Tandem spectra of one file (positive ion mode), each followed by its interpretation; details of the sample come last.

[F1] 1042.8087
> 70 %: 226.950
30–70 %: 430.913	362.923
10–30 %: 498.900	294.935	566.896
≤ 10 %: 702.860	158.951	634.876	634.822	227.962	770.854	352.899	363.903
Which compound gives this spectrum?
Likely salt cluster ion: C15H11O26F6Na14+. Confidence 0.94. RT 726 s.

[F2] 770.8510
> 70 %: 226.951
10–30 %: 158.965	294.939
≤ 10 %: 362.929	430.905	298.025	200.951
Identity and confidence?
Likely salt cluster ion: C11H7O18F6Na10+. Confidence 0.90. RT 720 s.

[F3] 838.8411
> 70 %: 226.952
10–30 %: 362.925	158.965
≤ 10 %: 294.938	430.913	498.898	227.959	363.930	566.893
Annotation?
Likely salt cluster ion: C12H8O20F6Na11+. Confidence 0.89. RT 694 s.

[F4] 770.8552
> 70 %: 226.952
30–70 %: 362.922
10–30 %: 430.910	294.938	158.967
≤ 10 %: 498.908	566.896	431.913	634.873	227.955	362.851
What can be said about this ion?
Likely salt cluster ion: C11H7O18F6Na10+. This scan alone may not settle the call. Confidence 0.88. RT 736 s.

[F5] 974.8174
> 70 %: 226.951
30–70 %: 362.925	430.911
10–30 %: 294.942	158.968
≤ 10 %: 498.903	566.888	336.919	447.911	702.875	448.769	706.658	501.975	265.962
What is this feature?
Ion formula probably C63H108NO6+. This scan alone may not settle the call. Much of the strong signal is not assigned to this ion. RT 690 s.

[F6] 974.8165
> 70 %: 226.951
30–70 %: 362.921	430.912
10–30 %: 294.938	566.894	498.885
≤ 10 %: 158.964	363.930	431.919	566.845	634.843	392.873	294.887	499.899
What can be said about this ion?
Likely salt cluster ion: C14H14O28Na15+. Confidence 0.65. RT 719 s.

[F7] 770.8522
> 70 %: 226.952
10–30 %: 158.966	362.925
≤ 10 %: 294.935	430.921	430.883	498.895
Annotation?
Likely salt cluster ion: C11H7O18F6Na10+. Confidence 0.90. RT 688 s.

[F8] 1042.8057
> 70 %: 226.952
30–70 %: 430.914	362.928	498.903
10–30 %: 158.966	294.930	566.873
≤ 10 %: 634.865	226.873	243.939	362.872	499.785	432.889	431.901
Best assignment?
Ion formula probably C64H109NNaO8+. This ion alone may not settle the call. Much of the strong signal is not assigned to this ion. RT 724 s.

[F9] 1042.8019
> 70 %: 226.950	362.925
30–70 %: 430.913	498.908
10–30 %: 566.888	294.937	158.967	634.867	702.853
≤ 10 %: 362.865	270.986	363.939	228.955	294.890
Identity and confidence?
Likely salt cluster ion: C15H13O28F3Na15+. Confidence 0.95. RT 693 s.

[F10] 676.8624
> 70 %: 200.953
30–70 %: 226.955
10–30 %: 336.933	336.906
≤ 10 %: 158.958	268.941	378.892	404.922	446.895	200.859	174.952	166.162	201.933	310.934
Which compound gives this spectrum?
Likely inorganic or metal-containing ion. Confidence 0.80. RT 738 s.

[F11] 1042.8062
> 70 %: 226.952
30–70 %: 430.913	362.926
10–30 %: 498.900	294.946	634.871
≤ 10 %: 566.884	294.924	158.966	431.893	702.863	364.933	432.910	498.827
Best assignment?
Likely salt cluster ion: C15H13O28F3Na15+. Confidence 0.95. RT 691 s.

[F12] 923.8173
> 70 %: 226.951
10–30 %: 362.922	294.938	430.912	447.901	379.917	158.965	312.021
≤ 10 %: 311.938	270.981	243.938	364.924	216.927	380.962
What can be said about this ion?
Likely salt cluster ion: C13H16NO24Na12K2+. This scan alone may not settle the call. Confidence 0.75. RT 724 s.

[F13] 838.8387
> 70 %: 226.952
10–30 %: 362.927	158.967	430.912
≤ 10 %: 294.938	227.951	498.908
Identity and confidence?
Likely salt cluster ion: C12H8O20F6Na11+. Confidence 0.89. RT 724 s.

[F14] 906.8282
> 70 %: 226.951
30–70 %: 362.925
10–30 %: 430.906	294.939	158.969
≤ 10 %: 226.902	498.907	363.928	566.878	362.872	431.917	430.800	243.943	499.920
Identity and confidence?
Likely salt cluster ion: C13H13O26Na14+. Confidence 0.90. RT 708 s.

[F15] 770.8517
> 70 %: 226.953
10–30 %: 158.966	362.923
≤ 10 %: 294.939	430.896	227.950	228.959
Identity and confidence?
Likely salt cluster ion: C11H7O18F6Na10+. Confidence 0.90. RT 719 s.

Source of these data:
Source given for the study: animalia
Instrument: maXis
Preparation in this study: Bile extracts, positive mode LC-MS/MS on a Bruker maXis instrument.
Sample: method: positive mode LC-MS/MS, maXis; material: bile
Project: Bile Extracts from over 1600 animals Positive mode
Keywords: Bile Acids, Animals, Bile Salts
